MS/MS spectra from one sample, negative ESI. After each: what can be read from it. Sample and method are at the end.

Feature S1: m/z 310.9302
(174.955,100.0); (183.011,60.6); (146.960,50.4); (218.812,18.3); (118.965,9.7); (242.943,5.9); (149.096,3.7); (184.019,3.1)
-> Reads as inorganic or metal-containing ion. The spectrum may be mixed. RT 8.8 min. CE 40.

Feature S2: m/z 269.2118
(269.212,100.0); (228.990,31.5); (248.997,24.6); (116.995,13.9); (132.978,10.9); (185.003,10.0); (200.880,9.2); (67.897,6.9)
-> Tentative composition C16H29O3-. This scan alone may not settle the call. RT 8.8 min. CE 40.

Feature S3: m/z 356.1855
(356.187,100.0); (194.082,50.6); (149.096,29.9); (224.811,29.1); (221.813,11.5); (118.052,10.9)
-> Tentative composition C21H26NO4-. RT 8.8 min. CE 40.
Assigned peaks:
- 149.096 C10H13O-
- 194.082 C10H12NO3-
- 356.187 C21H26NO4- precursor

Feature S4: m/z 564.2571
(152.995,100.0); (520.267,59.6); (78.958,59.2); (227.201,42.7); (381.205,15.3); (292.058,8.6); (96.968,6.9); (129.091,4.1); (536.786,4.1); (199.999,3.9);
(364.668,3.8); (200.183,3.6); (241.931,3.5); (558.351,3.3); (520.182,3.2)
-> Tentative composition C25H43NO11P-. RT 8.8 min. CE 40.
Assigned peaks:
- 78.958 O3P-
- 96.968 H2O4P-
- 129.091 C7H13O2-
- 152.995 C3H6O5P-
- 227.201 C14H27O2-
- 520.267 C24H43NO9P- (loss of CO2)

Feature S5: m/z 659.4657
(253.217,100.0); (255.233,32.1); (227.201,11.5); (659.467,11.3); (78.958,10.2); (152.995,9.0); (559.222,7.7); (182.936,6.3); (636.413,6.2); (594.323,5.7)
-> Ion C36H68O8P-, likely [M-H]- of C36H69O8P; structure open. Class: Glycerophospholipids. RT 8.8 min. CE 40.
Assigned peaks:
- 78.958 O3P-
- 152.995 C3H6O5P-
- 227.201 C14H27O2-
- 253.217 C16H29O2-
- 255.233 C16H31O2-
- 659.467 C36H68O8P- precursor
Chance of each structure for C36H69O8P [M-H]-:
- CCCCC=CCCCCCCCCCC(=O)OC(COC(=O)CCCCCCCCCCCCCCC)COP(=O)(O)OC, p=29%
- other, p=71%

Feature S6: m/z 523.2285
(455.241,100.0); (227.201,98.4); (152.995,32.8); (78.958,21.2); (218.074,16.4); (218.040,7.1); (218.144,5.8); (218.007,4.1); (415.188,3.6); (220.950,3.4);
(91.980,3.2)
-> A weak lead: LPG 14:0, C20H41O9P, [M-H+HCOONa]-. Another ion of the same compound would help confirm this. RT 8.8 min. CE 40.
Assigned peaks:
- 78.958 O3P-
- 227.201 C14H27O2-
- 455.241 C20H40O9P- (loss of CHNaO2)

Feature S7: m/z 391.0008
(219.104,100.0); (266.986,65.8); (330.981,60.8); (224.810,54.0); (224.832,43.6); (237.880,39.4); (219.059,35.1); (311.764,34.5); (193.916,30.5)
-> Reads as inorganic or metal-containing ion. RT 8.8 min. CE 40.

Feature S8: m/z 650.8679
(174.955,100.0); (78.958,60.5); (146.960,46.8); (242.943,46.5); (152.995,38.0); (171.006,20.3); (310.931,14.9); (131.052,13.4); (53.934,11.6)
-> Reads as inorganic or metal-containing ion. RT 8.8 min. CE 40.

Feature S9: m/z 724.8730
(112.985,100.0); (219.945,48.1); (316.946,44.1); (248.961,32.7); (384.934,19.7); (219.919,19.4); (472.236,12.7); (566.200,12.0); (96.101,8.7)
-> Probably not a sample metabolite as such: salt cluster ion, C11H7O18F6Na8-. RT 8.8 min. CE 40.

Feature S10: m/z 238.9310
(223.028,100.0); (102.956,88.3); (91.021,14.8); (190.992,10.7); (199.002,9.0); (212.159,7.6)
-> Probably not a sample metabolite as such: salt cluster ion, C3H3O6ClNa3-. The spectrum may be mixed. RT 8.8 min. CE 40.

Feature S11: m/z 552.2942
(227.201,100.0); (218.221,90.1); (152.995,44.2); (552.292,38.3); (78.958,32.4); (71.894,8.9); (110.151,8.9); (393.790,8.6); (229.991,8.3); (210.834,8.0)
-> Tentative composition C25H47NO10P-. RT 8.8 min. CE 40.
Assigned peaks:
- 78.958 O3P-
- 152.995 C3H6O5P-
- 227.201 C14H27O2-
- 552.292 C25H47NO10P- precursor

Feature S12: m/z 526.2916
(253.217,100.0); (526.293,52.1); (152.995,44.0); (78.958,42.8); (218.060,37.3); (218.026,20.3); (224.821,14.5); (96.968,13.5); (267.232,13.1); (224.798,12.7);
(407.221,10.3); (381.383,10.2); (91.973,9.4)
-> Formula candidates: C27H45NO7P-, score 0.64. The first would be C27H46NO7P as [M-H]-. Assuming C27H45NO7P-: assigned ions: 267.232 C17H31O2-, 253.217 C16H29O2-, 218.060 C15H8NO-, 152.995 C3H6O5P-, 96.968 H2O4P-, 78.958 O3P-. The spectrum may be mixed. RT 8.8 min. CE 40.

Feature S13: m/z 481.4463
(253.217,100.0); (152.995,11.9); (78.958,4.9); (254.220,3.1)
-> Formula candidates: C28H57N4O2-, score 0.13. The spectrum may be mixed. RT 8.8 min. CE 40.

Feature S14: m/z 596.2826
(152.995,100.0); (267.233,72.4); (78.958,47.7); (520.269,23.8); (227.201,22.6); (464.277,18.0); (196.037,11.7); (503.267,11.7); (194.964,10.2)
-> Tentative composition C26H47NO12P-. Class: Glycerophospholipids. RT 8.9 min. CE 40.
Assigned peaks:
- 78.958 O3P-
- 152.995 C3H6O5P-
- 227.201 C14H27O2-
- 267.233 C17H31O2-
- 464.277 C22H43NO7P-

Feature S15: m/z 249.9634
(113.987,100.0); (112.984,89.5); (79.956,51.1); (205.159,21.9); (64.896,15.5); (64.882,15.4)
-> Reads as inorganic or metal-containing ion. This scan alone may not settle the call. RT 8.9 min. CE 40.

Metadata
Sample origin: Edwardsiella tarda
MS platform: Agilent 6470A
Sample metadata: treatment: exogenous L-arginine; material: Bacterial cells; medium: M9 minimal medium; time: 5 h; strain: ATCC 15947; chromatography: Normal phase; Agilent ZORBAX Eclipse Plus C18 (100 x 2.1 mm, 3.5 µm)
Study: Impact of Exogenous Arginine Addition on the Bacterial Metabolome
